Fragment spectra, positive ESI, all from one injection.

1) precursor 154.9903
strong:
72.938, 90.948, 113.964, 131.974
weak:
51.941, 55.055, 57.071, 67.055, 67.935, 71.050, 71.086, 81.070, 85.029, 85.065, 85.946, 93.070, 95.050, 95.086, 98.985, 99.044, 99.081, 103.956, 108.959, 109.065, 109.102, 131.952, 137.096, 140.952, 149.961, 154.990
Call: Reads as inorganic or metal-containing ion. Confidence 0.80. RT = 6.0 min

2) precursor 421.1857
strong:
74.097, 421.187 [precursor]
weak:
57.071 [C4H9+], 75.100, 81.070 [C6H9+], 93.070 [C7H9+], 95.086 [C7H11+], 105.071 [C8H9+], 107.086 [C8H11+], 109.065 [C7H9O+], 119.085 [C9H11+], 121.101 [C9H13+], 123.081 [C8H11O+], 135.080 [C9H11O+], 143.085 [C11H11+], 145.101 [C11H13+], 147.080 [C10H11O+], 151.076 [C9H11O2+], 157.101 [C12H13+], 171.117 [C13H15+], 173.096 [C12H13O+], 185.133 [C14H17+], 187.111 [C13H15O+], 197.132, 201.089, 223.148 [C17H19+], 227.106, 227.143 [C16H19O+], 255.136, 269.118 [C17H17O3+], 269.152, 297.149 [C19H21O3+], 311.164, 339.159 [C21H23O4+ (CH6O4 lost)], 357.170 [C21H25O5+ (CH2O2 + H2O lost)], 385.160
Call: Tentative composition C22H29O8+. Confidence 0.79. RT = 6.1 min

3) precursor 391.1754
strong:
74.097, 391.177 [precursor]
weak:
95.086 [C7H11+], 97.065 [C6H9O+], 107.086 [C8H11+], 109.065 [C7H9O+], 119.085 [C9H11+], 133.101 [C10H13+], 135.081 [C9H11O+], 143.085 [C11H11+], 145.101 [C11H13+], 147.080, 157.101 [C12H13+], 159.117 [C12H15+], 169.101 [C13H13+], 171.117 [C13H15+], 173.096 [C12H13O+], 187.111, 195.117 [C15H15+], 199.111 [C14H15O+], 201.128 [C14H17O+], 211.112 [C15H15O+], 211.148 [C16H19+], 253.119, 257.151, 267.137, 271.134 [C17H19O3+], 281.152, 285.147, 299.163, 313.142, 327.158, 331.154, 345.170 [C20H25O5+ (CH2O2 lost)], 355.153, 373.165 [C21H25O6+ (H2O lost)]
Call: Ion formula C21H27O7+; adduct and structure open. Confidence 0.92. RT = 6.1 min

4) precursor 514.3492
strong:
74.097 [C4H12N+], 96.081 [C6H10N+], 100.112 [C6H14N+], 114.092 [C6H12NO+], 129.091 [C7H13O2+], 210.149 [C12H20NO2+], 224.129 [C12H18NO3+]
weak:
57.071 [C4H9+], 62.945, 69.070 [C5H9+], 97.065 [C6H9O+], 111.045 [C6H7O2+], 128.071 [C6H10NO2+], 140.071 [C7H10NO2+], 146.117, 178.123 [C11H16NO+], 182.154 [C11H20NO+], 206.117 [C12H16NO2+], 209.163, 227.175 [C12H23N2O2+], 228.159 [C12H22NO3+], 242.175, 256.154 [C13H22NO4+], 259.202 [C13H27N2O3+], 295.940, 303.327, 325.278, 337.213 [C18H29N2O4+], 346.227, 355.258, 364.861, 369.238, 482.316, 514.347 [precursor]
Call: [M+H]+ of C26H47N3O7; a weak lead is COC(=O)CCCCCNC(=O)CCCCCNC(=O)CCCCCNC(=O)CCCCC(=O)OC or something close to it. Class: Fatty Acyls. Confidence 0.52. RT = 6.1 min.
Structure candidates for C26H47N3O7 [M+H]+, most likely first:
COC(=O)CCCCCNC(=O)CCCCCNC(=O)CCCCCNC(=O)CCCCC(=O)OC (35%)
something else (65%)

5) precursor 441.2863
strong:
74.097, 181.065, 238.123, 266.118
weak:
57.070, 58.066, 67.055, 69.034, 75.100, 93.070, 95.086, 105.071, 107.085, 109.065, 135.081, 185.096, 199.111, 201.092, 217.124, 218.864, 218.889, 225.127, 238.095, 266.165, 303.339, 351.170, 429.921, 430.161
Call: Low-mass fragments fit 74.097 C4H12N+, 57.070 C4H9+. Candidate ion formulas, none certain: C25H37N4O3+ (score 0.44, explains 74%). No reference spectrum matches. RT = 6.1 min

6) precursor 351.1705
strong:
181.065 [C13H9O+]
weak:
58.066 [C3H8N+], 74.097 [C4H12N+], 81.070, 93.070, 105.070, 107.086, 109.065, 119.086, 121.101, 133.101, 135.081, 145.101, 157.101, 159.117, 161.096, 171.117, 173.133, 175.112, 185.133, 187.112, 199.112, 203.107, 213.128, 217.123, 227.143, 238.123 [C16H16NO+], 241.158, 245.154, 259.133, 266.118 [C17H16NO2+ (C4H7NO lost)], 269.155, 273.149, 287.164, 305.175, 333.171
Call: Tentative composition C21H23N2O3+. Confidence 0.80. RT = 6.1 min

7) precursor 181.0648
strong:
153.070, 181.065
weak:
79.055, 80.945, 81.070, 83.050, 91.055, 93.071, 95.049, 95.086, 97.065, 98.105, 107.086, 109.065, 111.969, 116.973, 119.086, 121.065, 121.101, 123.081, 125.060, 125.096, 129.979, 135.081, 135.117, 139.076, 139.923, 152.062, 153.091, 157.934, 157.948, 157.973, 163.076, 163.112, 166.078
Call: Tentative composition C13H9O+. This scan alone may not settle the call. RT = 6.1 min

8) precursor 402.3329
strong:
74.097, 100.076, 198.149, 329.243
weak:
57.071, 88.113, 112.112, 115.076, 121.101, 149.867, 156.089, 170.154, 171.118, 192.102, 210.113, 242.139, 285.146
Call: Low-mass fragments fit 115.076 C6H11O2+, 112.112 C7H14N+, 100.076 C5H10NO+, 74.097 C4H12N+. Candidate ion formulas, none certain: C21H44N3O4+ (score 0.17, explains 58%). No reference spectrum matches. RT = 6.1 min

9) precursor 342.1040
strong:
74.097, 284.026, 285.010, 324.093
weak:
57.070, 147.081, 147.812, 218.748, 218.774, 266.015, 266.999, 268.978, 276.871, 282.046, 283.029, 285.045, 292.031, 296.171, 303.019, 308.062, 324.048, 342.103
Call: Mass differences fit H2O to 324.093. Low-mass fragments fit 74.097 C4H12N+. No confident formula. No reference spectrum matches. RT = 6.1 min

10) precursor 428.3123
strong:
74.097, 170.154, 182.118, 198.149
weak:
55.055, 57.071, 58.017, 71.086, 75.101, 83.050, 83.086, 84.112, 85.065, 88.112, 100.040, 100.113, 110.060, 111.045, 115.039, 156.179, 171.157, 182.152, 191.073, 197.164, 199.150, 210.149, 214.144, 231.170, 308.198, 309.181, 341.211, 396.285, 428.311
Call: Low-mass fragments fit 170.154 C10H20NO+, 115.039 C5H7O3+, 100.113 C6H14N+, 100.040 C4H6NO2+, 88.112 C5H14N+, 74.097 C4H12N+. Candidate ion formulas, none certain: C22H42N3O5+ (score 0.41, explains 70%). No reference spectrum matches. RT = 6.1 min

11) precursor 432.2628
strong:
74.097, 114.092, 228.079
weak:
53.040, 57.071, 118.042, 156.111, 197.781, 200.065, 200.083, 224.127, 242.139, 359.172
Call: Low-mass fragments fit 114.092 C6H12NO+, 74.097 C4H12N+. No confident formula. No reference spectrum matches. RT = 6.1 min

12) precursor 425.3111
strong:
59.050 [C3H7O+]
weak:
57.034 [C3H5O+], 57.071, 69.034, 74.097, 75.100, 81.070, 83.050, 95.050, 95.086, 99.081, 105.070, 107.085, 109.065, 109.101, 115.075, 117.091 [C6H13O2+], 121.102, 123.081, 135.081, 145.101, 149.096, 157.101, 175.111, 175.132, 199.112, 203.106, 213.127, 218.117, 218.143
Call: [M+H]+ of C21H44O8; a weak lead is CC(O)COCC(C)OCC(C)OCC(C)OCC(C)OCC(C)OCC(C)O or something close to it. Class: Organooxygen compounds. Confidence 0.52. RT = 6.2 min.
Structure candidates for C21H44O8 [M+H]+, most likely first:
PPG (7), CC(O)COC(C)COC(C)COC(C)COC(C)COC(C)COC(C)CO (30%)
CC(O)COCC(C)OCC(C)OCC(C)OCC(C)OCC(C)OCC(C)O (4%)
something else (66%)

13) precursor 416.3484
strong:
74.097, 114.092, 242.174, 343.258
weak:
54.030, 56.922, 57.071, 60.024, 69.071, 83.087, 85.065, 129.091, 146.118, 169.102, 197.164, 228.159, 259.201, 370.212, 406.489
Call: Low-mass fragments fit 146.118 C7H16NO2+, 129.091 C7H13O2+, 114.092 C6H12NO+, 74.097 C4H12N+. No confident formula. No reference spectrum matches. RT = 6.2 min

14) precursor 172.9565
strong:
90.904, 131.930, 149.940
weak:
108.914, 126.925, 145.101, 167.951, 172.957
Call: Reads as inorganic or metal-containing ion. Confidence 0.80. RT = 6.2 min

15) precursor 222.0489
strong:
55.055 [C4H7+], 57.071 [C4H9+], 83.086 [C6H11+], 97.102 [C7H13+], 125.096, 222.049 [precursor]
weak:
55.019 [C3H3O+], 58.066, 60.045, 67.055, 69.034 [C4H5O+], 69.070 [C5H9+], 72.045 [C3H6NO+], 79.055 [C6H7+], 81.070 [C6H9+], 83.050 [C5H7O+], 86.061 [C4H8NO+], 88.076 [C4H10NO+], 100.076 [C5H10NO+], 100.112 [C6H14N+], 107.086 [C8H11+], 142.123 [C8H16NO+ (HBr lost)], 161.096, 175.962, 180.206, 198.978, 218.092
Call: Tentative composition C8H17BrNO+. Confidence 0.65. RT = 6.3 min.
Structure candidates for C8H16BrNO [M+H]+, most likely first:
CCCCCC(Br)CC(N)=O (in silico) (6%)
8-bromooctanamide, NC(=O)CCCCCCCBr (4%)
something else (90%)

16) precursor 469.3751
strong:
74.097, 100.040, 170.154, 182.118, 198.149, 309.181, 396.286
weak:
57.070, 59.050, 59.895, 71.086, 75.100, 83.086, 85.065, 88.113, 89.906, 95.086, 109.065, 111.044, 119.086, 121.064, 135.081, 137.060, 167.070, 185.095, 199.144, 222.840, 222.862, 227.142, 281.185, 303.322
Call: Low-mass fragments fit 170.154 C10H20NO+, 119.086 C9H11+, 111.044 C6H7O2+, 109.065 C7H9O+, 100.040 C4H6NO2+, 88.113 C5H14N+, 85.065 C5H9O+, 83.086 C6H11+, 74.097 C4H12N+, 59.050 C3H7O+, 57.070 C4H9+. Candidate ion formulas, none certain: C25H49N4O4+ (score 0.35, explains 77%). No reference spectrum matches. RT = 6.3 min

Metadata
Source given for the study: environmental samples
Mass spectrometer: Q Exactive
Sample metadata: method: LC-MS/MS positive mode, Q Exactive; material: seawater dissolved organic matter (PPL extract); setting: shipboard incubation experiment
Data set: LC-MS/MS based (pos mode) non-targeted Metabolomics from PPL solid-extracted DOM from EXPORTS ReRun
Tags: dom, EXPORTS, Marine Metabolomics
